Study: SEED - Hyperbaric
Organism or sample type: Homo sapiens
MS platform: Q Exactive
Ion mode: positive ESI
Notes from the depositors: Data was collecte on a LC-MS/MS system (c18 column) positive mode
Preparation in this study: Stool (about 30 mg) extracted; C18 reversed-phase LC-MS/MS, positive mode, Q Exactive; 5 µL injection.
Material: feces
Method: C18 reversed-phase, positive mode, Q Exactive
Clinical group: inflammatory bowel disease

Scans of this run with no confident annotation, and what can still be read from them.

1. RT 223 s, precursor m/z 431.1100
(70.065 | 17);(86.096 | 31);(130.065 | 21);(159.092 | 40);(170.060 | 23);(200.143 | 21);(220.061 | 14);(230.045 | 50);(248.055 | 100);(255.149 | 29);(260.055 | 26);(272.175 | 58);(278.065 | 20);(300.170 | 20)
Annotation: Fragments with one fitting formula: 159.092 C10H11N2+, 130.065 C9H8N+, 86.096 C5H12N+, 70.065 C4H8N+. Possible markers: 159.092 (tryptophan immonium), 130.065 (indole methylene), 86.096 (leucine or isoleucine immonium).

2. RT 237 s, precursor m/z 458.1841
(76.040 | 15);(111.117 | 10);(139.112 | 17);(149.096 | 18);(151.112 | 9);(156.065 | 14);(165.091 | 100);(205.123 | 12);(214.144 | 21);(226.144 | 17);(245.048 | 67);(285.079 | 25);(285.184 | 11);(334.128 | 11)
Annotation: Formula candidates: C21H32NO8S+ (score 0.75, explains 97%). If C21H32NO8S+: fragments: 334.128 C17H20NO6+, 285.184 C19H25O2+, 285.079 C13H17O5S+, 245.048 C10H13O5S+, 226.144 C12H20NO3+, 214.144 C11H20NO3+, 205.123 C13H17O2+, 165.091 C10H13O2+, 156.065 C7H10NO3+, 151.112 C10H15O+, 149.096 C10H13O+, 139.112 C9H15O+, 111.117 C8H15+.

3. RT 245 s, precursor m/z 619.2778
(87.044 | 20) [C4H7O2+];(89.060 | 100);(115.075 | 60) [C6H11O2+];(133.086 | 44);(137.063 | 32);(152.059 | 18);(174.073 | 23);(180.102 | 15) [C10H14NO2+];(196.085 | 26);(218.099 | 13);(311.102 | 28) [C17H15N2O4+];(329.113 | 74) [C17H17N2O5+];(494.193 | 15) [C26H28N3O7+];(619.276 | 16) [precursor]
Annotation: Ion C33H39N4O8+, likely [M+H]+ of C33H38N4O8; structure open. This scan alone may not settle the call. Confidence 0.83.

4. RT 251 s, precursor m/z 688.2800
(70.065 | 25);(85.029 | 60) [C4H5O2+];(87.044 | 39) [C4H7O2+];(89.060 | 99) [C4H9O2+];(97.028 | 68) [C5H5O2+];(115.075 | 100) [C6H11O2+];(127.039 | 47) [C6H7O3+];(133.086 | 48) [C6H13O3+];(133.101 | 26) [C10H13+];(145.049 | 26) [C6H9O4+];(147.117 | 47) [C11H15+];(193.122 | 46) [C12H17O2+];(232.061 | 29) [C12H10NO4+];(298.092 | 89) [C13H16NO7+]
Annotation: Best ion formula, uncertain: C31H46NO16+. Confidence 0.55.

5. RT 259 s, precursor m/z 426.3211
(70.065 | 13);(81.070 | 27) [C6H9+];(84.081 | 14);(95.086 | 36) [C7H11+];(107.085 | 14) [C8H11+];(135.116 | 15) [C10H15+];(147.117 | 13) [C11H15+];(165.091 | 31) [C10H13O2+];(213.163 | 15) [C16H21+];(327.195 | 13);(354.253 | 15);(355.263 | 100) [C24H35O2+ (H9NO3 lost)];(373.198 | 15);(373.272 | 26)
Annotation: Likely cholic acid, CC(CCC(=O)O)C1CCC2C3C(O)CC4CC(O)CCC4(C)C3CC(O)C12C or a close isomer (C24H40O5, [M+NH4]+). Class: Steroids and steroid derivatives. Confidence 0.80.
Possible structures for C24H40O5 [M+NH4]+ (probability): 3alpha,11beta,12beta-Trihydroxy-5beta-cholan-24-oic Acid, CC(CCC(=O)O)C1CCC2C3CCC4CC(O)CCC4(C)C3C(O)C(O)C12C: 0.06; CC(CCC(=O)O)C1CCC2C3C(O)CC4CC(O)CCC4(C)C3C(O)CC12C: 0.06; cholic acid, CC(CCC(=O)O)C1CCC2C3C(O)CC4CC(O)CCC4(C)C3CC(O)C12C: 0.05; CC(CCC(=O)O)C1CCC2C3C(CCC12C)C1(C)CCC(O)CC1CC3(O)O: 0.05; CC(CCC(=O)O)C1CC(O)C2C3CCC4CC(O)CCC4(C)C3C(O)CC12C: 0.04; other: 0.74

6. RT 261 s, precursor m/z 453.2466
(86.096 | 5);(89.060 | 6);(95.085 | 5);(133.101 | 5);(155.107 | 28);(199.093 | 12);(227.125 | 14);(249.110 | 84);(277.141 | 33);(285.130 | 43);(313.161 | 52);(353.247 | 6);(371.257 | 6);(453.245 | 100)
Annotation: Fragments with one fitting formula: 155.107 C9H15O2+, 133.101 C10H13+, 95.085 C7H11+, 89.060 C4H9O2+, 86.096 C5H12N+.

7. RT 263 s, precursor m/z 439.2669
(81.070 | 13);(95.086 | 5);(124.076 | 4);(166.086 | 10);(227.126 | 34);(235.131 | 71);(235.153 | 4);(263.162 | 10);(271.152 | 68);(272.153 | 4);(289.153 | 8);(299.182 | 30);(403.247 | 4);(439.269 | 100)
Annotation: Best ion formula, uncertain: C24H39O7+. This spectrum alone may not be enough to confirm it.

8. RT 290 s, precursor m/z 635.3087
(73.029 | 6) [C3H5O2+];(80.054 | 3);(87.044 | 4) [C4H7O2+];(89.060 | 16);(102.067 | 3);(115.075 | 4);(133.086 | 10);(177.112 | 4);(180.102 | 29) [C10H14NO2+];(303.170 | 10) [C17H23N2O3+];(343.129 | 2);(345.145 | 100) [C18H21N2O5+];(346.148 | 10);(510.222 | 3)
Annotation: Ion C34H43N4O8+, likely [M+H]+ of C34H42N4O8; structure open. Class: Tetrapyrroles and derivatives. Confidence 0.84.

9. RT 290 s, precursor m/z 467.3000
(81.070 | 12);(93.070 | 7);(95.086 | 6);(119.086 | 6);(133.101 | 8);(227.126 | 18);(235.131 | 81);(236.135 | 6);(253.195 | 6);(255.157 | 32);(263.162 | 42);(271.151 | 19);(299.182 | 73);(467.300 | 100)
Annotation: Fragments with one fitting formula: 133.101 C10H13+, 119.086 C9H11+, 95.086 C7H11+, 93.070 C7H9+, 81.070 C6H9+.

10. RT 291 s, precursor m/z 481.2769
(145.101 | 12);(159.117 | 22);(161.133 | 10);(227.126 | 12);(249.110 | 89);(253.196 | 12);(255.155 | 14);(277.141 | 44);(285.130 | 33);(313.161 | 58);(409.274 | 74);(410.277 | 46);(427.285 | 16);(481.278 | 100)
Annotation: Fragments with one fitting formula: 161.133 C12H17+, 159.117 C12H15+, 145.101 C11H13+.

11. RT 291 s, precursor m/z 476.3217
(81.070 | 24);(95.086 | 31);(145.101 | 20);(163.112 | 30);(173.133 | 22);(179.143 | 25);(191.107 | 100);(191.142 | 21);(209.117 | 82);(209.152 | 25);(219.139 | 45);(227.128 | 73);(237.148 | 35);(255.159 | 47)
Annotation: Formula candidates: C24H46NO8+ (score 0.73, explains 95%). If right, neutral C24H42O8, [M+NH4]+. If C24H46NO8+: assigned ions: 255.159 C14H23O4+, 237.148 C14H21O3+, 227.128 C12H19O4+, 219.139 C14H19O2+, 209.117 C12H17O3+, 191.142 C13H19O+, 191.107 C12H15O2+, 179.143 C12H19O+, 173.133 C13H17+, 163.112 C11H15O+, 145.101 C11H13+, 95.086 C7H11+, 81.070 C6H9+.

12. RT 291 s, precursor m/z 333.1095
(81.070 | 2) [C6H9+];(95.085 | 2) [C7H11+];(107.085 | 1) [C8H11+];(113.060 | 10) [C6H9O2+];(115.075 | 6) [C6H11O2+];(147.117 | 1) [C11H15+];(149.060 | 8) [C9H9O2+];(150.062 | 1);(228.017 | 1);(274.133 | 5);(283.137 | 6);(292.141 | 5);(301.148 | 2);(333.109 | 100) [precursor]
Annotation: [M+Na]+ of C19H18O4; best candidate, uncertain: S,R-Warfarin alcohol, CC(O)CC(c1ccccc1)c1c(O)c2ccccc2oc1=O. Class: Coumarins and derivatives. This ion alone may not settle the call. Confidence 0.66.

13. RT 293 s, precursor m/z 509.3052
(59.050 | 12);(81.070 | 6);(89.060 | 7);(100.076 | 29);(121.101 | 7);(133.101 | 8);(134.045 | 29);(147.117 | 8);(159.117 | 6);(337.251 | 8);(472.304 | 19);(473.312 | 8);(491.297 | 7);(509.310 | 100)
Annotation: Fragments with one fitting formula: 159.117 C12H15+, 147.117 C11H15+, 133.101 C10H13+, 121.101 C9H13+, 100.076 C5H10NO+, 89.060 C4H9O2+, 81.070 C6H9+, 59.050 C3H7O+. Possible markers: 89.060 (polyethylene glycol unit).

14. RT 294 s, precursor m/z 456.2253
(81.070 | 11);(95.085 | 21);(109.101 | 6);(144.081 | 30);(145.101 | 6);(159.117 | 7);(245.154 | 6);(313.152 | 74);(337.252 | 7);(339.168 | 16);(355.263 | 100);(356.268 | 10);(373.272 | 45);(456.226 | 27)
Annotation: Fragments with one fitting formula: 159.117 C12H15+, 145.101 C11H13+, 144.081 C10H10N+, 109.101 C8H13+, 95.085 C7H11+, 81.070 C6H9+.

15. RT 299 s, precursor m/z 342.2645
(81.070 | 11) [C6H9+];(85.029 | 100) [C4H5O2+];(95.085 | 11) [C7H11+];(136.076 | 8) [C8H10NO+];(149.990 | 6);(163.075 | 8) [C10H11O2+];(164.070 | 12) [C9H10NO2+];(202.084 | 74);(240.232 | 13) [C15H30NO+];(253.195 | 8) [C19H25+ (H11NO4 lost)];(283.190 | 14) [C16H27O4+ (C3H9N lost)];(325.151 | 25);(330.789 | 6);(342.266 | 48) [precursor]
Annotation: Best ion formula, uncertain: C19H36NO4+. This scan alone may not settle the call. Confidence 0.78.

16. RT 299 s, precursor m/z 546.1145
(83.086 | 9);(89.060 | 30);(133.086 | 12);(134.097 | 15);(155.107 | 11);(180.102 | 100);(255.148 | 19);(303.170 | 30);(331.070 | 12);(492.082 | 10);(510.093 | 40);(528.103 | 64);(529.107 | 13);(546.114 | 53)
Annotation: Losses from the precursor: H2O to 528.103, 2 H2O to 510.093. Fragments with one fitting formula: 155.107 C9H15O2+, 134.097 C9H12N+, 133.086 C6H13O3+, 89.060 C4H9O2+, 83.086 C6H11+. Possible markers: 89.060 (polyethylene glycol unit).

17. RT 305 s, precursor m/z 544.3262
(136.039 | 31) [C7H6NO2+];(147.117 | 41) [C11H15+];(159.117 | 95) [C12H15+];(161.133 | 72) [C12H17+];(173.133 | 39) [C13H17+];(180.102 | 41) [C10H14NO2+];(185.132 | 33) [C14H17+];(199.148 | 40) [C15H19+];(218.081 | 34) [C12H12NO3+];(236.092 | 77) [C12H14NO4+];(319.242 | 41) [C24H31+];(337.253 | 87) [C24H33O+];(490.294 | 58) [C31H40NO4+ (3 H2O lost)];(508.305 | 100) [C31H42NO5+ (2 H2O lost)]
Annotation: Ion C31H46NO7+, likely [M+H]+ of C31H45NO7; structure open. Confidence 0.89.
Possible structures for C31H45NO7 [M+H]+ (probability): CC(CCC(=O)Nc1ccc(O)c(C(=O)O)c1)C1CCC2C3C(O)CC4CC(O)CCC4(C)C3CC(O)C12C (in silico): 0.17; other: 0.83

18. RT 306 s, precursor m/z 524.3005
(81.070 | 21) [C6H9+];(105.070 | 56) [C8H9+];(119.086 | 29) [C9H11+];(131.086 | 49) [C10H11+];(136.039 | 22) [C7H6NO2+];(143.086 | 27) [C11H11+];(157.101 | 100) [C12H13+];(199.148 | 20) [C15H19+];(217.159 | 27) [C15H21O+];(218.081 | 22) [C12H12NO3+];(236.092 | 55) [C12H14NO4+];(317.226 | 33) [C24H29+];(335.237 | 39) [C24H31O+];(488.279 | 20) [C31H38NO4+ (2 H2O lost)]
Annotation: Best ion formula, uncertain: C31H42NO6+. Confidence 0.53.
Possible structures for C31H41NO6 [M+H]+ (probability): C=C1CCC2C(C)(COC(C)=O)C(OC(C)=O)CCC2(C)C1CC(NCc1ccccc1)C1=CCOC1=O: 0.22; other: 0.78

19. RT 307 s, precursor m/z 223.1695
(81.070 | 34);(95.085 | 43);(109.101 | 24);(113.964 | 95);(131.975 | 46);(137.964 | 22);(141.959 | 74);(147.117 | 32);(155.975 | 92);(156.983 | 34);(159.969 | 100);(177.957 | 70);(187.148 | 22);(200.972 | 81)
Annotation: Best ion formula, uncertain: C14H23O2+. Some main peaks are unassigned, so the spectrum may be mixed.

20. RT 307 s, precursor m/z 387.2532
(89.060 | 39);(95.085 | 28) [C7H11+];(107.086 | 12) [C8H11+];(133.086 | 13);(155.086 | 28) [C12H11+];(157.101 | 10) [C12H13+];(165.091 | 8) [C10H13O2+];(173.097 | 12) [C12H13O+];(183.117 | 12) [C14H15+];(311.200 | 28) [C21H27O2+ (C3H8O2 lost)];(351.231 | 9) [C24H31O2+ (2 H2O lost)];(369.242 | 100) [C24H33O3+ (H2O lost)];(370.246 | 15);(387.253 | 72) [precursor]
Annotation: Ion C24H35O4+, likely [M+H]+ of C24H34O4; structure open. Confidence 0.77.
Possible structures for C24H34O4 [M+H]+ (probability): 12alpha-hydroxy-3-oxochola-4,6-dien-24-oate, CC(CCC(=O)O)C1CCC2C3C=CC4=CC(=O)CCC4(C)C3CC(O)C12C: 0.31; CC(CCC(=O)O)C1CCC2C3C(=O)C=C4C=C(O)CCC4(C)C3CCC12C: 0.04; other: 0.65

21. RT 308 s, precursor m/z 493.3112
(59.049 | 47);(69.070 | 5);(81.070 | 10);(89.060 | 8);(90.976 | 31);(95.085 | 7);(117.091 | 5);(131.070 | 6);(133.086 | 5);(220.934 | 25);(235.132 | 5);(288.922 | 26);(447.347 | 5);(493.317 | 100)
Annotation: Fragments with one fitting formula: 133.086 C6H13O3+, 117.091 C6H13O2+, 95.085 C7H11+, 89.060 C4H9O2+, 81.070 C6H9+, 69.070 C5H9+, 59.049 C3H7O+. Possible markers: 89.060 (polyethylene glycol unit).

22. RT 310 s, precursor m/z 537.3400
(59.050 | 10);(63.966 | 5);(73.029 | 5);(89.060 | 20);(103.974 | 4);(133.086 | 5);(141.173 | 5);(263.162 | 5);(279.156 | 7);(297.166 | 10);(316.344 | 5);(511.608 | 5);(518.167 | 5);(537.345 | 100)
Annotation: Formula candidates: C28H50NaO8+ (score 0.26, explains 69%). Fragments with one fitting formula: 133.086 C6H13O3+, 89.060 C4H9O2+, 73.029 C3H5O2+, 59.050 C3H7O+. Possible markers: 133.086 (polyethylene glycol unit), 89.060 (polyethylene glycol unit).

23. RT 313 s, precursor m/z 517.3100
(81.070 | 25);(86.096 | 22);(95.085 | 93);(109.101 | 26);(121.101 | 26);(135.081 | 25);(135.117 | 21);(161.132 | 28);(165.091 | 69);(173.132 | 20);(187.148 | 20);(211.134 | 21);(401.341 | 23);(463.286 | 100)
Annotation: Formula candidates: C29H45N2O4S+ (score 0.24, explains 96%). Fragments with one fitting formula: 173.132 C13H17+, 165.091 C10H13O2+, 161.132 C12H17+, 135.117 C10H15+, 135.081 C9H11O+, 121.101 C9H13+, 109.101 C8H13+, 95.085 C7H11+, 86.096 C5H12N+, 81.070 C6H9+. Possible markers: 86.096 (leucine or isoleucine immonium).

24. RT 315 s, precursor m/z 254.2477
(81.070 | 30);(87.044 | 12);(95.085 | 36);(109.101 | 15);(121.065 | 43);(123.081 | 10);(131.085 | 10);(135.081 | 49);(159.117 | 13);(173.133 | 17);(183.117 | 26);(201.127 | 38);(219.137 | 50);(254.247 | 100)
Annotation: Best ion formula, uncertain: C16H32NO+.

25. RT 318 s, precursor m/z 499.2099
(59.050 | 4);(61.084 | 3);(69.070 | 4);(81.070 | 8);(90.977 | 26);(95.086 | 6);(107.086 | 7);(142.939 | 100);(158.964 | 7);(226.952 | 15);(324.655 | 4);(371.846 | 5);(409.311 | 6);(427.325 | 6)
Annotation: Fragments with one fitting formula: 107.086 C8H11+, 95.086 C7H11+, 81.070 C6H9+.

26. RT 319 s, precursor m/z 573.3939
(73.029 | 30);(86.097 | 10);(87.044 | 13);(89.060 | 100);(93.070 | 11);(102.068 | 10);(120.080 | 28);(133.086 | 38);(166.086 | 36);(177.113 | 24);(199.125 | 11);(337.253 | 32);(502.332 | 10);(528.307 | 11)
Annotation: Fragments with one fitting formula: 120.080 C8H10N+, 93.070 C7H9+, 89.060 C4H9O2+, 87.044 C4H7O2+, 86.097 C5H12N+, 73.029 C3H5O2+. Possible markers: 120.080 (phenylalanine immonium), 89.060 (polyethylene glycol unit).

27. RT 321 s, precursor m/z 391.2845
(57.070 | 9) [C4H9+];(71.086 | 17) [C5H11+];(109.101 | 6) [C8H13+];(145.101 | 21) [C11H13+];(149.023 | 100) [C8H5O3+];(149.132 | 8) [C11H17+];(167.034 | 9) [C8H7O4+];(199.149 | 7) [C15H19+];(213.164 | 6) [C16H21+];(215.180 | 7) [C16H23+];(309.257 | 46) [C23H33+ (CH6O4 lost)];(337.252 | 12) [C24H33O+ (3 H2O lost)];(355.263 | 31) [C24H35O2+ (2 H2O lost)];(373.273 | 12) [C24H37O3+ (H2O lost)]
Annotation: Likely 12-Ketolithocholic acid, CC(CCC(=O)O)C1CCC2C3CCC4CC(O)CCC4(C)C3CC(=O)C12C or a close isomer (C24H38O4, [M+H]+). Class: Steroids and steroid derivatives. Confidence 0.76.
Possible structures for C24H38O4 [M+H]+ (probability): 12-Ketolithocholic acid, CC(CCC(=O)O)C1CCC2C3CCC4CC(O)CCC4(C)C3CC(=O)C12C: 0.14; 3beta-Hydroxy-11-oxo-5beta-cholan-24-oic Acid, CC(CCC(=O)O)C1CCC2C3CCC4CC(O)CCC4(C)C3C(=O)CC12C: 0.12; 3alpha,7beta-Dihydroxy-5beta-chol-22-en-24-oic Acid, CC(C=CC(=O)O)C1CCC2C3C(O)CC4CC(O)CCC4(C)C3CCC12C: 0.06; 7beta-Hydroxy-12-oxo-5beta-cholan-24-oic Acid, CC(CCC(=O)O)C1CCC2C3C(O)CC4CCCCC4(C)C3CC(=O)C12C: 0.05; other: 0.63

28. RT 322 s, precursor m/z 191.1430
(69.034 | 13) [C4H5O+];(83.049 | 12) [C5H7O+];(107.086 | 36) [C8H11+ (C5H8O lost)];(116.966 | 22);(121.101 | 11) [C9H13+ (C4H6O lost)];(128.019 | 28);(131.085 | 11) [C10H11+ (C3H8O lost)];(133.101 | 10) [C10H13+ (C3H6O lost)];(135.081 | 11) [C9H11O+ (C4H8 lost)];(139.982 | 13);(145.101 | 11) [C11H13+ (C2H6O lost)];(167.978 | 40);(173.133 | 13) [C13H17+ (H2O lost)];(191.143 | 100) [precursor]
Annotation: Ion C13H19O+, likely [M+H]+ of C13H18O; structure open. Confidence 0.71.
Possible structures for C13H18O [M+H]+ (probability): Damascenone, CC=CC(=O)C1=C(C)C=CCC1(C)C: 0.22; C=CC1(O)CCC2(C)C=CC1(C)C2=C: 0.09; C=C1CC(=O)CC2(C)C(C)=CCCC12: 0.08; other: 0.61

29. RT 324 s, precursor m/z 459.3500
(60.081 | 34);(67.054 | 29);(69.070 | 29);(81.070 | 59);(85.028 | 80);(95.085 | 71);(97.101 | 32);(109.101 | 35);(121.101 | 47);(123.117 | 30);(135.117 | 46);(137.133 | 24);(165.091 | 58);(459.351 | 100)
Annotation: Fragments with one fitting formula: 137.133 C10H17+, 135.117 C10H15+, 123.117 C9H15+, 121.101 C9H13+, 109.101 C8H13+, 97.101 C7H13+, 95.085 C7H11+, 85.028 C4H5O2+, 81.070 C6H9+, 69.070 C5H9+, 67.054 C5H7+, 60.081 C3H10N+. Possible markers: 85.028 (the acylcarnitine marker).
